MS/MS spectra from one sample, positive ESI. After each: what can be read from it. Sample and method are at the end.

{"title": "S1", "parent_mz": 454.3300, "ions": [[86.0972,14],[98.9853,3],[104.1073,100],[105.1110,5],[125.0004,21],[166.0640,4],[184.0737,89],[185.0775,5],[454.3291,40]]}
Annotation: Likely the lipid LPC O-14:0 (C22H48NO6P, [M+H]+). RT = 365 s.
Peaks: 86.0972 C5H12N+; 104.1073 C5H14NO+; 125.0004 C2H6O4P+; 166.0640 C5H13NO3P+; 184.0737 C5H15NO4P+; 454.3291 C22H49NO6P+ (precursor)

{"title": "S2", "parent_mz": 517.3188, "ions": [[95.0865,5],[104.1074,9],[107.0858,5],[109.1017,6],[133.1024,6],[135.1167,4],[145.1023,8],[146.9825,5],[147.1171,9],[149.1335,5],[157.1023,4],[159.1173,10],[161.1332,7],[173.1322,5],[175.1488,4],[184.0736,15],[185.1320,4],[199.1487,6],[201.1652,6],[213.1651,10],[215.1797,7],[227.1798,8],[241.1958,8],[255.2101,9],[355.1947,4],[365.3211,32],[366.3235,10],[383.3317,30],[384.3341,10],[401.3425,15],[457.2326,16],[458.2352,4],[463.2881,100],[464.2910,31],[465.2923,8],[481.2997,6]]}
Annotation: Likely formula C27H48O7S ([M+H]+, ion C27H49O7S+). RT = 369 s

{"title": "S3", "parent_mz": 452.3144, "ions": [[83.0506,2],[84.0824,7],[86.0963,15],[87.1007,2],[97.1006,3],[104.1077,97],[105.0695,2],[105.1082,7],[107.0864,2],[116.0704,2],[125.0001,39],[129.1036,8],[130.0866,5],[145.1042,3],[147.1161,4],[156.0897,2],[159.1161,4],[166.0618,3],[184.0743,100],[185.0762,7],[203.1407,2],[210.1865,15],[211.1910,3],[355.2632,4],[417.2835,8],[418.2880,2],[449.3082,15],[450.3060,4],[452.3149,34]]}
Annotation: A weak lead: LPC O-14:1, C22H46NO6P, [M+H]+. RT = 352 s.
Peaks: 86.0963 C5H12N+; 104.1077 C5H14NO+; 125.0001 C2H6O4P+; 130.0866 C6H12NO2+; 184.0743 C5H15NO4P+; 210.1865 C13H24NO+; 355.2632 C17H40O5P+ loss of C5H7NO; 452.3149 C22H47NO6P+ (precursor)

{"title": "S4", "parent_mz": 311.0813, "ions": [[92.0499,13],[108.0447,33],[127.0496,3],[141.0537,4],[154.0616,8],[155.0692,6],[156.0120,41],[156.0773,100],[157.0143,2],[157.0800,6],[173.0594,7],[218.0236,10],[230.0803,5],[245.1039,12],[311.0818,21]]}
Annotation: [M+H]+ of C12H14N4O4S, probably Sulfadimethoxine, COc1cc(NS(=O)(=O)c2ccc(N)cc2)nc(OC)n1. RT = 282 s.
Structure candidates for C12H14N4O4S [M+H]+, most likely first: Sulfadimethoxine, COc1cc(NS(=O)(=O)c2ccc(N)cc2)nc(OC)n1 (79%); sulphamoprine, COc1cc(OC)nc(NS(=O)(=O)c2ccc(N)cc2)n1 (9%); Sulfadoxine, COc1ncnc(NS(=O)(=O)c2ccc(N)cc2)c1OC (5%); not listed (7%)
Peaks: 92.0499 C6H6N+ (*c1ccc(N)cc1); 108.0447 C6H6NO+; 154.0616 C6H8N3O2+ (*Nc1cc(OC)nc(OC)n1); 156.0120 C6H6NO2S+ (*S(=O)(=O)c1ccc(N)cc1); 156.0773 C6H10N3O2+ (*Nc1cc(OC)nc(OC)n1); 218.0236 C6H8N3O4S+ (*S(=O)(=O)Nc1cc(OC)nc(OC)n1); 245.1039 C12H13N4O2+ loss of H2O2S; 311.0818 C12H15N4O4S+ (precursor)

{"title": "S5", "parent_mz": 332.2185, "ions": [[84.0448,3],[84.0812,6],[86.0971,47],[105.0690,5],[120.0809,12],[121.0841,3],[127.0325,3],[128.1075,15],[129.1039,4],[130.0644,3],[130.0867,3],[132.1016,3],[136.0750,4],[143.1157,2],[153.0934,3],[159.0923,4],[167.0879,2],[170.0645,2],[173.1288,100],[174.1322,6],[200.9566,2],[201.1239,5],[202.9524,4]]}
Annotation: Tentatively Ser-Ile-Leu, CCC(C)C(NC(=O)C(N)CO)C(=O)NC(CC(C)C)C(=O)O or a related isomer (C15H29N3O5, [M+H]+). RT = 229 s.
Structure candidates for C15H29N3O5 [M+H]+, most likely first: Ser-Ile-Ile, CCC(C)C(NC(=O)C(NC(=O)C(N)CO)C(C)CC)C(=O)O (16%); Ser-Ile-Leu, CCC(C)C(NC(=O)C(N)CO)C(=O)NC(CC(C)C)C(=O)O (10%); Ser-Leu-Leu, CC(C)CC(NC(=O)C(CC(C)C)NC(=O)C(N)CO)C(=O)O (4%); Ser-Leu-Ile, CCC(C)C(NC(=O)C(CC(C)C)NC(=O)C(N)CO)C(=O)O (4%); not listed (66%)
Peaks: 84.0812 C5H10N+; 86.0971 C5H12N+; 120.0809 C8H10N+; 128.1075 C7H14NO+; 173.1288 C8H17N2O2+ loss of C7H13NO3; 201.1239 C9H17N2O3+ loss of C6H13NO2

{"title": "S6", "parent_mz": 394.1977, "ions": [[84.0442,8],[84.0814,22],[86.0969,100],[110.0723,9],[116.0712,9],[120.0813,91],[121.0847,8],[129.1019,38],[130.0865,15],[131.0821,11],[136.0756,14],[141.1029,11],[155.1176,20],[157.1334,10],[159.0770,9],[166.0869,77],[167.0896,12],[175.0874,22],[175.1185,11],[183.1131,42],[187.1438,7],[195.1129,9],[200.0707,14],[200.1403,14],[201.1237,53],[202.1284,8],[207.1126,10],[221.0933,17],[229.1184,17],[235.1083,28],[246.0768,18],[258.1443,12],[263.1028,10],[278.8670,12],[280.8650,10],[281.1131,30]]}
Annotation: Likely formula C19H27N3O6 ([M+H]+, ion C19H28N3O6+). RT = 236 s.
Structure candidates for C19H27N3O6 [M+H]+, most likely first: Leu-Asp-Phe, CC(C)CC(N)C(=O)NC(CC(=O)O)C(=O)NC(Cc1ccccc1)C(=O)O (30%); Ile-Asp-Phe, CCC(C)C(N)C(=O)NC(CC(=O)O)C(=O)NC(Cc1ccccc1)C(=O)O (4%); not listed (66%)
Peaks: 84.0442 C4H6NO+; 84.0814 C5H10N+; 86.0969 C5H12N+; 110.0723 C5H8N3+; 116.0712 C5H10NO2+; 120.0813 C8H10N+; 129.1019 C6H13N2O+; 130.0865 C6H12NO2+; 131.0821 C5H11N2O2+; 136.0756 C8H10NO+; 141.1029 C7H13N2O+; 155.1176 C8H15N2O+; 157.1334 C8H17N2O+; 159.0770 C6H11N2O3+; 166.0869 C9H12NO2+; 175.0874 C10H11N2O+; 183.1131 C9H15N2O2+; 187.1438 C9H19N2O2+; 195.1129 C10H15N2O2+ loss of C9H13NO4; 200.0707 C12H10NO2+ loss of C7H18N2O4; 200.1403 C9H18N3O2+ loss of C10H10O4; 201.1237 C9H17N2O3+ loss of C10H11NO3; 207.1126 C11H15N2O2+ loss of C8H13NO4; 221.0933 C11H13N2O3+ loss of C8H15NO3; 229.1184 C10H17N2O4+ loss of C9H11NO2; 235.1083 C12H15N2O3+ loss of C7H13NO3; 246.0768 C13H12NO4+ loss of C6H16N2O2; 263.1028 C13H15N2O4+ loss of C6H13NO2; 281.1131 C13H17N2O5+ loss of C6H11NO

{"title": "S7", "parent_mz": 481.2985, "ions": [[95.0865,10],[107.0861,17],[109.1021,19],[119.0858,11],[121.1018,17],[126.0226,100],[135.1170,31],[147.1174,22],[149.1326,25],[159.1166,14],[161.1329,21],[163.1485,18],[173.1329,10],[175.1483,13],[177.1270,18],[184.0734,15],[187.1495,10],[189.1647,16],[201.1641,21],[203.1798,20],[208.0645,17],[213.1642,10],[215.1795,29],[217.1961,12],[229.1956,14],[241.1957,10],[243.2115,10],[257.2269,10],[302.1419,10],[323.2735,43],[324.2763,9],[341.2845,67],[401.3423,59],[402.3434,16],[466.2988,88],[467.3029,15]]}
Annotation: Likely formula C27H48O7S ([M+H-2H2O]+, ion C27H45O5S+). A better scan would help confirm this. RT = 363 s.
Peaks: 95.0865 C7H11+; 107.0861 C8H11+; 109.1021 C8H13+; 119.0858 C9H11+; 121.1018 C9H13+; 135.1170 C10H15+; 147.1174 C11H15+; 149.1326 C11H17+; 159.1166 C12H15+; 161.1329 C12H17+; 163.1485 C12H19+; 173.1329 C13H17+; 175.1483 C13H19+; 184.0734 C9H12O4+•; 187.1495 C14H19+; 189.1647 C14H21+; 201.1641 C15H21+; 203.1798 C15H23+; 213.1642 C16H21+; 215.1795 C16H23+; 217.1961 C16H25+; 229.1956 C17H25+; 241.1957 C18H25+; 243.2115 C18H27+; 257.2269 C19H29+; 323.2735 C24H35+ loss of C3H10O5S; 341.2845 C24H37O+ loss of C3H8O4S; 401.3423 C27H45O2+ loss of SO3

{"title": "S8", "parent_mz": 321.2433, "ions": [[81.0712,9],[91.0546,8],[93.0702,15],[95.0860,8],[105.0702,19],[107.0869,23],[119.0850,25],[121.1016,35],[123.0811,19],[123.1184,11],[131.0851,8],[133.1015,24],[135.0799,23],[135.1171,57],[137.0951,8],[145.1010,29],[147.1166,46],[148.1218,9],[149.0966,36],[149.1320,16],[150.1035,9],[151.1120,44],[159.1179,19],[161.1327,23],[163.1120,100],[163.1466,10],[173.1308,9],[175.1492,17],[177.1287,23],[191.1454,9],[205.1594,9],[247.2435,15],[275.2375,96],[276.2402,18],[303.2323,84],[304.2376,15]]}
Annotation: Tentatively 12,15-Epoxy-13,14-dimethyloctadeca-12,14,16-trienoic acid, CC=Cc1oc(CCCCCCCCCCC(=O)O)c(C)c1C or a related isomer (C20H32O3, [M+H]+). RT = 360 s.
Structure candidates for C20H32O3 [M+H]+, most likely first: 12,15-Epoxy-13,14-dimethyloctadeca-12,14,16-trienoic acid, CC=Cc1oc(CCCCCCCCCCC(=O)O)c(C)c1C (56%); 6-Oxocativic acid, CC1=CC(=O)C2C(C)(C)CCCC2(C)C1CCC(C)CC(=O)O (6%); not listed (38%)
Peaks: 91.0546 C7H7+; 93.0702 C7H9+; 95.0860 C7H11+; 105.0702 C8H9+; 107.0869 C8H11+; 119.0850 C9H11+; 121.1016 C9H13+; 123.0811 C8H11O+ loss of C12H22O2; 131.0851 C10H11+ loss of C10H22O3; 133.1015 C10H13+ loss of C10H20O3; 135.1171 C10H15+ loss of C10H18O3; 145.1010 C11H13+ loss of C9H20O3; 147.1166 C11H15+ loss of C9H18O3; 149.0966 C10H13O+ loss of C10H20O2; 149.1320 C11H17+ loss of C9H16O3; 151.1120 C10H15O+ loss of C10H18O2; 159.1179 C12H15+ loss of C8H18O3; 161.1327 C12H17+ loss of C8H16O3; 163.1120 C11H15O+ loss of C9H18O2; 175.1492 C13H19+ loss of C7H14O3; 177.1287 C12H17O+ loss of C8H16O2; 205.1594 C14H21O+ loss of C6H12O2; 247.2435 C18H31+ loss of C2H2O3; 275.2375 C19H31O+ loss of CH2O2; 303.2323 C20H31O2+ loss of H2O

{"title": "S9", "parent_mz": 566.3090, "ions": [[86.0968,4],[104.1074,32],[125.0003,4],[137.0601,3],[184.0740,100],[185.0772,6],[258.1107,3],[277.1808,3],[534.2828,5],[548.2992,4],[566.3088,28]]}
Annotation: Tentative composition C26H49NO10P+. RT = 307 s.
Peaks: 86.0968 C5H12N+; 104.1074 C5H14NO+; 184.0740 C5H15NO4P+; 534.2828 C25H45NO9P+ loss of CH4O; 548.2992 C26H47NO9P+ loss of H2O; 566.3088 C26H49NO10P+ (precursor)

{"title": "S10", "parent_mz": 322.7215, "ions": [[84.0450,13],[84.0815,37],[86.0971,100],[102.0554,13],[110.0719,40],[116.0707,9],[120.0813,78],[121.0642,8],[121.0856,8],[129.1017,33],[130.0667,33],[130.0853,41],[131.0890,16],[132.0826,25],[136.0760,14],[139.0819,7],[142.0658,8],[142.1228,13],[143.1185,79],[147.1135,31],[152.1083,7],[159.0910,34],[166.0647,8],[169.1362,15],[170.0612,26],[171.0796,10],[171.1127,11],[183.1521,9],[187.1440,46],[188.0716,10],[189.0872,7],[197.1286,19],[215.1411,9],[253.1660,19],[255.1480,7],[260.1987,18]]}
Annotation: By mass alone: 120.0813 C8H10N+, 116.0707 C5H10NO2+, 102.0554 C4H8NO2+, 86.0971 C5H12N+, 84.0815 C5H10N+, 84.0450 C4H6NO+. Commonly read as 120.0813 (phenylalanine immonium), 86.0971 (leucine or isoleucine immonium), 84.0815 (lysine or pipecolate immonium), though other structures fit. Formula: undetermined. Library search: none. RT = 232 s

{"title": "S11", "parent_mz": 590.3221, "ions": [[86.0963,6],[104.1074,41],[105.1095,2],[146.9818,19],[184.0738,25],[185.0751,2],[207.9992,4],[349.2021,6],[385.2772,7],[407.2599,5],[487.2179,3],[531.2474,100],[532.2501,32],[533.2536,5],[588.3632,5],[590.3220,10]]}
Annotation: A weak lead: LPC 22:6, C30H50NO7P, [M+Na]+. RT = 380 s.
Peaks: 86.0963 C5H12N+; 104.1074 C5H14NO+; 146.9818 C2H5NaO4P+; 407.2599 C27H35O3+ loss of C3H15NNaO4P; 531.2474 C27H41NaO7P+ loss of C3H9N; 590.3220 C30H50NNaO7P+ (precursor)

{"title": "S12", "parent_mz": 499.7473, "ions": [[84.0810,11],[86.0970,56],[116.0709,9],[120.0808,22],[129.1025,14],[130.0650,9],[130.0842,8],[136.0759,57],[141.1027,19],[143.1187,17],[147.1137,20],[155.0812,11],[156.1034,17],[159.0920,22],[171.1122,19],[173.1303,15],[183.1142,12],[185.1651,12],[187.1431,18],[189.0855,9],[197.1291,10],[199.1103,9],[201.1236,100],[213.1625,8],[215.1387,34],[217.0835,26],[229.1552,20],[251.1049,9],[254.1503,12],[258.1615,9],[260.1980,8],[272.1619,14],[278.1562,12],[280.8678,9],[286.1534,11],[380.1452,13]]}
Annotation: By mass alone: 159.0920 C10H11N2+, 143.1187 C7H15N2O+, 141.1027 C7H13N2O+, 130.0650 C9H8N+, 120.0808 C8H10N+, 116.0709 C5H10NO2+, 86.0970 C5H12N+, 84.0810 C5H10N+. Commonly read as 159.0920 (tryptophan immonium), 120.0808 (phenylalanine immonium), 86.0970 (leucine or isoleucine immonium), though other structures fit. Formula: undetermined. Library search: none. RT = 246 s

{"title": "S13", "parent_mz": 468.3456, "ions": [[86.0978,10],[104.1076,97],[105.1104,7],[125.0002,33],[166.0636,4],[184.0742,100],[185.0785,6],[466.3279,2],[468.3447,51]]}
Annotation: A weak lead: LPC O-15:0, C23H50NO6P, [M+H]+. RT = 381 s.
Peaks: 104.1076 C5H14NO+; 125.0002 C2H6O4P+; 184.0742 C5H15NO4P+; 468.3447 C23H51NO6P+ (precursor)

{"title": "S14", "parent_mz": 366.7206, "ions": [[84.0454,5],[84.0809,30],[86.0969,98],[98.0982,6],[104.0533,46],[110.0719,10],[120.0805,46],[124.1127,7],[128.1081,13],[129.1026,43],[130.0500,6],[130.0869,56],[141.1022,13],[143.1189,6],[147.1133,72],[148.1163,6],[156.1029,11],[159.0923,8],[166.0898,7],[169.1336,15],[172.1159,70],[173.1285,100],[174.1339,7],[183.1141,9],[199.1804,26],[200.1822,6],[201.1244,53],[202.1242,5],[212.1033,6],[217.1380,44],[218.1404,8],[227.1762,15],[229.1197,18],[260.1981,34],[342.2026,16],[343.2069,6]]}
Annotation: By mass alone: 159.0923 C10H11N2+, 156.1029 C8H14NO2+, 147.1133 C6H15N2O2+, 143.1189 C7H15N2O+, 130.0869 C6H12NO2+, 130.0500 C5H8NO3+, 128.1081 C7H14NO+, 124.1127 C8H14N+, 120.0805 C8H10N+, 86.0969 C5H12N+, 84.0809 C5H10N+. Commonly read as 120.0805 (phenylalanine immonium), 86.0969 (leucine or isoleucine immonium), 84.0809 (lysine or pipecolate immonium), though other structures fit. Formula: undetermined. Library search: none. RT = 237 s

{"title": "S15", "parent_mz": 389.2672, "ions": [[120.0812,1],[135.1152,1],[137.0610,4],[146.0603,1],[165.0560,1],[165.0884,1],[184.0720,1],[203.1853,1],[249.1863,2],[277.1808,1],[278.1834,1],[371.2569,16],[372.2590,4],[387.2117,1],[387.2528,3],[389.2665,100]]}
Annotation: Tentative composition C22H38NaO4+. RT = 383 s.
Peaks: 137.0610 C8H9O2+; 165.0560 C9H9O3+; 249.1863 C16H25O2+ loss of C6H13NaO2; 277.1808 C17H25O3+ loss of C5H13NaO; 371.2569 C22H36NaO3+ loss of H2O; 389.2665 C22H38NaO4+ (precursor)

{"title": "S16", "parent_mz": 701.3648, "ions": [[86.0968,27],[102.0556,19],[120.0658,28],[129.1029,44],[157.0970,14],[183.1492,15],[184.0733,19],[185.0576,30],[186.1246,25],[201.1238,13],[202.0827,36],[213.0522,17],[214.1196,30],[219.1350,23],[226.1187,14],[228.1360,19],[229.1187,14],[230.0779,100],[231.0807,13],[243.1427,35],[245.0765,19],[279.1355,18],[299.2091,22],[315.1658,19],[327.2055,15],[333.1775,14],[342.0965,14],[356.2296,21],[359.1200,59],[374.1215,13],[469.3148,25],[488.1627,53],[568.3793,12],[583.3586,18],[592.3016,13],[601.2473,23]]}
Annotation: By mass alone: 129.1029 C6H13N2O+, 120.0658 C4H10NO3+, 102.0556 C4H8NO2+, 86.0968 C5H12N+. Candidate ion formulas, none certain: C36H48F3N6O5+ 0.18. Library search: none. RT = 246 s

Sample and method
Organism or sample type: Kyphosus
Acquired on: maXis
Preparation in this study: Digesta homogenized in 50% MeOH/H2O (1:20 w/v), extracted at 4 C, dried, reconstituted with sulfadimethoxine internal standard. Kinetex polar C18 column, water/acetonitrile with 0.1% formic acid, Bruker maXis HD qToF, ESI positive, DDA.
Method: polar C18, ESI positive, DDA, maXis HD
Extract: 50% MeOH/H2O
Gut section: midgut 2
Material: gut digesta
Dataset: Fishgut Samples from Kona June 2019
